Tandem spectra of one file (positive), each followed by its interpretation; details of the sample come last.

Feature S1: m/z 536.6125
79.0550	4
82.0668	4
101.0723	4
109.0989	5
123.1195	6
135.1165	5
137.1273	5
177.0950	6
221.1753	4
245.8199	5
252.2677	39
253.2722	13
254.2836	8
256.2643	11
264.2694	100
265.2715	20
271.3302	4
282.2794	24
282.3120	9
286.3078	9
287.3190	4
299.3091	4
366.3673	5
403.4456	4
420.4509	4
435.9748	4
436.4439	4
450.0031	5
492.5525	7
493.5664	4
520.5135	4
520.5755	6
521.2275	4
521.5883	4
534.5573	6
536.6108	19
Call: Formula candidates: C37H78N+ (36% of fragment height). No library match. Retention 13.1 min.

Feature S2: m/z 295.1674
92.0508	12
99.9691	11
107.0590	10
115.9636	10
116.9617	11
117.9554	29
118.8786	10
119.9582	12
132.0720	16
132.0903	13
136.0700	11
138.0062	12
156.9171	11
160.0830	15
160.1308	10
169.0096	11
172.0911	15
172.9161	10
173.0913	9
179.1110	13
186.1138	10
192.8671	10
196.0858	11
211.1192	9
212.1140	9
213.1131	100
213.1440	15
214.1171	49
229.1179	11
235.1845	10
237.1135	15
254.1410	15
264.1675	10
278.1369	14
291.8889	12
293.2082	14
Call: [M+H]+ of C16H18N6, probably Cc1nc(C)c(-c2cc(C)c3c(C)nc(C)nc3n2)c(N)n1. Much of the strong signal is not assigned to this ion. Retention 13.3 min.

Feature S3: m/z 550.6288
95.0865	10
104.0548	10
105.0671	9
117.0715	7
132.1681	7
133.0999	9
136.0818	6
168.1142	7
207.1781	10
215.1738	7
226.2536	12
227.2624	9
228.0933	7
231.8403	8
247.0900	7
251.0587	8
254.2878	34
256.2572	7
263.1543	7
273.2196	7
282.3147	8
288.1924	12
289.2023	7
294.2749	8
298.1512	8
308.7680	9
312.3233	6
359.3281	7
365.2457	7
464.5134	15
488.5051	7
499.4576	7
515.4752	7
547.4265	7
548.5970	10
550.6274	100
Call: Tentative composition C38H80N+. Retention 13.1 min.

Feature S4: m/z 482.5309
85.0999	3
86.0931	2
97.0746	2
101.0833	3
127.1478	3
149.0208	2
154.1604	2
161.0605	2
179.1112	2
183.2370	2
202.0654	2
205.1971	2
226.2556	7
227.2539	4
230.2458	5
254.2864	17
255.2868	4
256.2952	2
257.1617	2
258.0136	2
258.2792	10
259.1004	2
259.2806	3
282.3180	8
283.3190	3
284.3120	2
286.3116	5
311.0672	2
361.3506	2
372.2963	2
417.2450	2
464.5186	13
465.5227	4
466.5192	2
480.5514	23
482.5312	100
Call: Ion formula C32H68NO+; adduct and structure open. This scan alone may not settle the call. Retention 13.1 min.

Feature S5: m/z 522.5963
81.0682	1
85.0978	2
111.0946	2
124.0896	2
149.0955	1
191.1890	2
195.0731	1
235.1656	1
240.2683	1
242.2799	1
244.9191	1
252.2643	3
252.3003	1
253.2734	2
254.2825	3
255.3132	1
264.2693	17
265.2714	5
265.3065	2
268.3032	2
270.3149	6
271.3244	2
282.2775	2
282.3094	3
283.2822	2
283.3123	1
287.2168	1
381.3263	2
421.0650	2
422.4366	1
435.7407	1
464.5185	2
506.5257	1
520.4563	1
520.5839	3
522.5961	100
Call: Tentative composition C36H76N+. Retention 13.0 min.

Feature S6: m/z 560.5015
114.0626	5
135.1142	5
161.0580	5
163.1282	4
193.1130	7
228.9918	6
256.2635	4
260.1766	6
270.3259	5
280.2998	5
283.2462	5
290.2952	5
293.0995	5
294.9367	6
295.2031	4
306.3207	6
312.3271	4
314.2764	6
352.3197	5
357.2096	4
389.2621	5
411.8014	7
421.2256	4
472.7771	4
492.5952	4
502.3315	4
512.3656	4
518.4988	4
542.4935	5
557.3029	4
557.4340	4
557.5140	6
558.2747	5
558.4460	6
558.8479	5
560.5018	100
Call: Tentative composition C34H67NNaO3+. Another ion of the same compound would help confirm this. Retention 13.0 min.

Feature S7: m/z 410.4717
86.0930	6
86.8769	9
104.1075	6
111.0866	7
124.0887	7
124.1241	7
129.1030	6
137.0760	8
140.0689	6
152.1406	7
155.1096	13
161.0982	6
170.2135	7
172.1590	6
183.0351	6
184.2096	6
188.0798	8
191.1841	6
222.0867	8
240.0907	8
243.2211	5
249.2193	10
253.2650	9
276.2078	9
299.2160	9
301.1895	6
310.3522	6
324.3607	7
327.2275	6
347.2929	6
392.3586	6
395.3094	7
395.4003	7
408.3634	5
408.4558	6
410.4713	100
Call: Tentative composition C28H60N+. Retention 12.7 min.

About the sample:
Source: Pseudomonas aeruginosa
Mass spectrometer: maXis
Study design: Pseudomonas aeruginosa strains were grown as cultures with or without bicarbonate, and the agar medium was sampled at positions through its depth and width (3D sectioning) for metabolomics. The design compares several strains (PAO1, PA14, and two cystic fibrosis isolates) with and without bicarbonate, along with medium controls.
Treatment: no bicarbonate (control)
Strain: PACF08
Data set: Bicarbonate and Pseudomonas 3D
Tags: 3D Microbial culture
